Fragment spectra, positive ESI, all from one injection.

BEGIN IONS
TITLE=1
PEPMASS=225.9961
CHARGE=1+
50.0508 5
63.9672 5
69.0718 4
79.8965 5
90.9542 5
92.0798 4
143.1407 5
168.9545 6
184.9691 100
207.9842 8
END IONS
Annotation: Reads as inorganic or metal-containing ion. Estimated probability 0.65. It comes off at 0.5 min.

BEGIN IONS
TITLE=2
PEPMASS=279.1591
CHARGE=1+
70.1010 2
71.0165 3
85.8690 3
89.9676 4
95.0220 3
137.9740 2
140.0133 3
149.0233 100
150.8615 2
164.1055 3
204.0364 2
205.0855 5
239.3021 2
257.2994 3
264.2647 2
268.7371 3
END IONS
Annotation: Tentatively Dibutyl phthalate, CCCCOC(=O)c1ccccc1C(=O)OCCCC or a related isomer (C16H22O4, [M+H]+). Estimated probability 0.60. It comes off at 0.6 min.
Assigned peaks: 205.0855 C12H13O3+ loss of C4H10O; 149.0233 C8H5O3+
Structure candidates for C16H22O4 [M+H]+, most likely first: Dibutyl phthalate, CCCCOC(=O)c1ccccc1C(=O)OCCCC (39%); other (61%)

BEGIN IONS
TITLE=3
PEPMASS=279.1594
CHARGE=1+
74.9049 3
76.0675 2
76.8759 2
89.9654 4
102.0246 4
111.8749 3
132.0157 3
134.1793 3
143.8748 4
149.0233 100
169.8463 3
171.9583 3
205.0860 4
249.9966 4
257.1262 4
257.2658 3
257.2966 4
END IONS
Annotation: Tentatively Dibutyl phthalate, CCCCOC(=O)c1ccccc1C(=O)OCCCC or a related isomer (C16H22O4, [M+H]+). Likely class: Benzene and substituted derivatives. Estimated probability 0.60. It comes off at 1.1 min.
Assigned peaks: 205.0860 C12H13O3+ loss of C4H10O; 149.0233 C8H5O3+
Structure candidates for C16H22O4 [M+H]+, most likely first: Dibutyl phthalate, CCCCOC(=O)c1ccccc1C(=O)OCCCC (39%); Butyl isobutyl phthalate, CCCCOC(=O)c1ccccc1C(=O)OCC(C)C (7%); Diisobutyl phthalate, CC(C)COC(=O)c1ccccc1C(=O)OCC(C)C (5%); Octyl hydrogen phthalate, CCCCCCCCOC(=O)c1ccccc1C(=O)O (3%); other (46%)

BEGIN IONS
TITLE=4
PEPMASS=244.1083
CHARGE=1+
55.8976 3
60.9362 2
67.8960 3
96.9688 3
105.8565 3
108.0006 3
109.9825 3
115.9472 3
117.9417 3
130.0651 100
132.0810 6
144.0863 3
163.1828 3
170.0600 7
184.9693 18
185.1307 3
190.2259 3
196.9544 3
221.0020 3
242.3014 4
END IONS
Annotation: Formula: undetermined. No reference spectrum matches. It comes off at 5.0 min.

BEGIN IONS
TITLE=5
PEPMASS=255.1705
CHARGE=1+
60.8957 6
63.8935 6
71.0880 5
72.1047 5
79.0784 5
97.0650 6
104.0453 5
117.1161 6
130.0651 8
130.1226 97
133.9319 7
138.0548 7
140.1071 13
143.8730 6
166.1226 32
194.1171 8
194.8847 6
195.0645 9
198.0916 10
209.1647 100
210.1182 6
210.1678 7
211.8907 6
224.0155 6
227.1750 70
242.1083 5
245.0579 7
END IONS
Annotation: Losses from the precursor: CO to 227.1750, CH2O2 to 209.1647. Formula candidates: C13H23N2O3+ 0.77. Top candidate: [M+H]+ of C13H22N2O3. If C13H23N2O3+: fragment formulas: 227.1750 C12H23N2O2+, 209.1647 C12H21N2O+, 194.1171 C11H16NO2+, 166.1226 C10H16NO+, 140.1071 C8H14NO+, 138.0548 C7H8NO2+, 130.1226 C7H16NO+, 130.0651 C9H8N+, 97.0650 C6H9O+. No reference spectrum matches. It comes off at 6.7 min.

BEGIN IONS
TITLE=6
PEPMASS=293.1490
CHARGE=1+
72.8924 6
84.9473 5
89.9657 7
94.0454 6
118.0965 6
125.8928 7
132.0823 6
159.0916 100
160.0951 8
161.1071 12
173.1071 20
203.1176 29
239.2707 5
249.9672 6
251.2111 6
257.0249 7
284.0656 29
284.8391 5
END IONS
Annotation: Losses from the precursor: C5H8O4 to 161.1071. Formula: undetermined. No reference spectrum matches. It comes off at 9.0 min.

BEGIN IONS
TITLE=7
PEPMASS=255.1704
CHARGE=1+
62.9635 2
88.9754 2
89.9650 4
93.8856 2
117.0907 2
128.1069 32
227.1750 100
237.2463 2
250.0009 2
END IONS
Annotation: Ion formula probably C13H23N2O3+. A better scan would help confirm this. Estimated probability 0.64. It comes off at 10.1 min.
Assigned peaks: 227.1750 C12H23N2O2+ loss of CO; 128.1069 C7H14NO+

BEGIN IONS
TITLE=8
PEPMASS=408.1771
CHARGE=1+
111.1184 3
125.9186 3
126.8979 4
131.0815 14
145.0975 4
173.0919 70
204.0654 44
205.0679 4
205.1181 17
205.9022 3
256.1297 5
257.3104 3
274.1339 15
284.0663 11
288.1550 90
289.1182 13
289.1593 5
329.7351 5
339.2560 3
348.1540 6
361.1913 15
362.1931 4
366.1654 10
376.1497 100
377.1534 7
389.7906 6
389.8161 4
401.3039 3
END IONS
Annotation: Ion formula probably C19H26N3O7+. Estimated probability 0.63. It comes off at 11.2 min.
Assigned peaks: 376.1497 C18H22N3O6+ loss of CH4O; 366.1654 C17H24N3O6+ loss of C2H2O; 289.1182 C15H17N2O4+; 288.1550 C12H22N3O5+; 274.1339 C18H16N3+; 256.1297 C11H18N3O4+; 205.1181 C8H17N2O4+; 204.0654 C11H10NO3+; 173.0919 C7H13N2O3+; 131.0815 C5H11N2O2+

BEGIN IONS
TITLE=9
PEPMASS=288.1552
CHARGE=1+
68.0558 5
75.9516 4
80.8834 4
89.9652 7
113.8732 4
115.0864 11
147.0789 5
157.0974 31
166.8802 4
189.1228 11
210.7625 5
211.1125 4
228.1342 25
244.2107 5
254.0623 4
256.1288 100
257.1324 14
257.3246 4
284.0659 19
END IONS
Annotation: Losses from the precursor: CH4O to 256.1288, C2H4O2 to 228.1342. Formula: undetermined. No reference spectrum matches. It comes off at 11.8 min.

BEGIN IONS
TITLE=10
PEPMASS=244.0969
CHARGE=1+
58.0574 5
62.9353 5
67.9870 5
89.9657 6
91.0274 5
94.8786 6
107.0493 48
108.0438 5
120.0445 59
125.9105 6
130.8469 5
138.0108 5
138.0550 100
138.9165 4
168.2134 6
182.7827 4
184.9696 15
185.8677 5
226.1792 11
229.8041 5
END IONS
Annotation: Formula candidates: C14H14NO3+ 0.54. If C14H14NO3+: peaks explained: 138.0550 C7H8NO2+, 120.0445 C7H6NO+, 108.0438 C6H6NO+, 107.0493 C7H7O+. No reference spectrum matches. It comes off at 14.2 min.

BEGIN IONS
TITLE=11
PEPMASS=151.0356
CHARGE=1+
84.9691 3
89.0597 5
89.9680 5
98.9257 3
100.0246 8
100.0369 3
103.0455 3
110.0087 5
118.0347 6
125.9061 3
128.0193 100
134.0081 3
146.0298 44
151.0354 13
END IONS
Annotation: Likely magnesium adduct ion: MgC5H7N2O2+. Estimated probability 0.56. It comes off at 18.2 min.

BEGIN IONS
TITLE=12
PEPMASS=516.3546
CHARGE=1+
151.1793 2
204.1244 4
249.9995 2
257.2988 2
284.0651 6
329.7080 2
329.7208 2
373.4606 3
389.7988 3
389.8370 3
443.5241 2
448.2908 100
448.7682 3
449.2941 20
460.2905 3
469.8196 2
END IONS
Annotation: Losses from the precursor: C5H8 to 448.2908. Formula candidates: C27H50NO8+ 0.09. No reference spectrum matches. It comes off at 19.5 min.

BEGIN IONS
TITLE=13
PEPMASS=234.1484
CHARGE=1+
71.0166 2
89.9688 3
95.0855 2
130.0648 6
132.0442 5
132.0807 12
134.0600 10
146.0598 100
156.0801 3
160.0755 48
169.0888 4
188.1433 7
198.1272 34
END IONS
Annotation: Ion formula probably C14H20NO2+. Estimated probability 0.83. It comes off at 21.7 min.
Assigned peaks: 198.1272 C14H16N+ loss of 2 H2O; 188.1433 C13H18N+ loss of CH2O2; 160.0755 C10H10NO+ loss of C4H10O; 146.0598 C9H8NO+ loss of C5H12O; 134.0600 C8H8NO+; 132.0807 C9H10N+; 132.0442 C8H6NO+; 130.0648 C9H8N+

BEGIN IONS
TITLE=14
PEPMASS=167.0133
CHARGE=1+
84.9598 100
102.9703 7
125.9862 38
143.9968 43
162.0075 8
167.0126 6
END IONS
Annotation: Reads as inorganic or metal-containing ion. Estimated probability 0.80. It comes off at 26.0 min.

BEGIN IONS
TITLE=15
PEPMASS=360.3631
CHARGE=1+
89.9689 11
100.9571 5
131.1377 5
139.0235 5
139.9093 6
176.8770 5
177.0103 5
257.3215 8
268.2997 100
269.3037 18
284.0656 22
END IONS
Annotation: Tentatively Cetalkonium, CCCCCCCCCCCCCCCC[N+](C)(C)Cc1ccccc1 or a related isomer (C25H46N, [M]+). Likely class: Benzene and substituted derivatives. Estimated probability 0.65. It comes off at 26.1 min.
Assigned peaks: 268.2997 C18H38N+ loss of C7H8
Structure candidates for C25H46N [M]+, most likely first: Cetalkonium, CCCCCCCCCCCCCCCC[N+](C)(C)Cc1ccccc1 (65%); benzyl-diethyl-tetradecylazanium, CCCCCCCCCCCCCC[N+](CC)(CC)Cc1ccccc1 (3%); other (32%)

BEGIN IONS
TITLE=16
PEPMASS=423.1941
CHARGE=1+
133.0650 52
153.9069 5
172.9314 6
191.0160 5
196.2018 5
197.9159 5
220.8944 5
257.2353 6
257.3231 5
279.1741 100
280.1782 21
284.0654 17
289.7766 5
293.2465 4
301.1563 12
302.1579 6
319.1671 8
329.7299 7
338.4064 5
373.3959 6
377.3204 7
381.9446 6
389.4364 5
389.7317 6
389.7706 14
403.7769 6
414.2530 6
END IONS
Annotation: Formula candidates: C24H27N2O5+ 0.12. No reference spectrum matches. It comes off at 28.2 min.

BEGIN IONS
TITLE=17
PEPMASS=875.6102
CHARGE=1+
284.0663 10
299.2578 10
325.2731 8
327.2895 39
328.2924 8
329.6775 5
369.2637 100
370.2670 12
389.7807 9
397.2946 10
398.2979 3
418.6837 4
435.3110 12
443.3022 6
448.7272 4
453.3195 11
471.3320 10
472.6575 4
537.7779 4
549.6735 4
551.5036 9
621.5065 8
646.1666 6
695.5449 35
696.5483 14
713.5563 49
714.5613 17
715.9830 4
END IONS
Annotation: Losses from the precursor: C6H10O5 to 713.5563, C6H12O6 to 695.5449. Formula: undetermined. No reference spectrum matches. It comes off at 28.9 min.

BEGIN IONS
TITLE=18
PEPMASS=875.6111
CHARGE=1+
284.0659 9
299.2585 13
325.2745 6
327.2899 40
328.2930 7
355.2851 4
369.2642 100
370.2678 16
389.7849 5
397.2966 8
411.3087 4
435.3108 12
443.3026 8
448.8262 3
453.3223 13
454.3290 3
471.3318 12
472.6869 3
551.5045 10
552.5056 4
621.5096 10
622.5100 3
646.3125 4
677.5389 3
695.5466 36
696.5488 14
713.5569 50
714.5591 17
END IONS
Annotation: Losses from the precursor: C6H10O5 to 713.5569, C6H12O6 to 695.5466. Formula: undetermined. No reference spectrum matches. It comes off at 29.9 min.

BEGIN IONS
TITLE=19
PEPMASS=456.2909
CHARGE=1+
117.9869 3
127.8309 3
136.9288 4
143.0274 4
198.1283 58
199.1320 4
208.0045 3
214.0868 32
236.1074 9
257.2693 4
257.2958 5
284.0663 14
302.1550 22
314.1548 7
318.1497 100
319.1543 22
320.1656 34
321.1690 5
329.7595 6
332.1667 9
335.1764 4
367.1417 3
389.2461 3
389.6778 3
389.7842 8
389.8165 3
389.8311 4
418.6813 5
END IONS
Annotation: Formula candidates: C23H42N3O4S+ 0.15. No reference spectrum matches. It comes off at 31.8 min.

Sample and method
Organism listed for the study: Actinobacteria
Study: Awakening ancient polar Actinobacteria: diversity, evolution and specialized metabolite potential
